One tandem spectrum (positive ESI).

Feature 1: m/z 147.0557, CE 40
[91.0548]=1022 [C7H7+ (loss of CN2O)]; [120.0449]=640 [C7H6NO+ (loss of HCN)]; [130.0291]=1327; [147.0557]=10000 [C8H7N2O+ precursor]
Annotation: Ion C8H7N2O+, likely [M+H]+ of C8H6N2O; structure open. Estimated probability 0.90. The spectrum may be mixed. Observed at 1239 s.
Candidates, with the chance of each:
  2-methylidene-3H-pyran-4,4-dicarbonitrile, C=C1CC(C#N)(C#N)C=CO1 as [M+H]+: 0.06
  4-cyanobenzamide, N#Cc1ccc(C(N)=O)cc1 as [M+H]+: 0.05
  3,1-benzoxazin-4-imine, N=c1ocnc2ccccc12 as [M+H]+: 0.04
  2-benzofuran-1,3-diimine, N=C1OC(=N)c2ccccc21 as [M+H]+: 0.04
  phthalamide, NC(=O)c1ccccc1C(N)=O as [M+H-H2O]+: 0.04
  not listed: 0.77

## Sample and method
Mass spectrometer: Thermo Q Exactive HF-X Orbitrap
Run type: pooled QC
Method: positive ion data-dependent MS/MS
Run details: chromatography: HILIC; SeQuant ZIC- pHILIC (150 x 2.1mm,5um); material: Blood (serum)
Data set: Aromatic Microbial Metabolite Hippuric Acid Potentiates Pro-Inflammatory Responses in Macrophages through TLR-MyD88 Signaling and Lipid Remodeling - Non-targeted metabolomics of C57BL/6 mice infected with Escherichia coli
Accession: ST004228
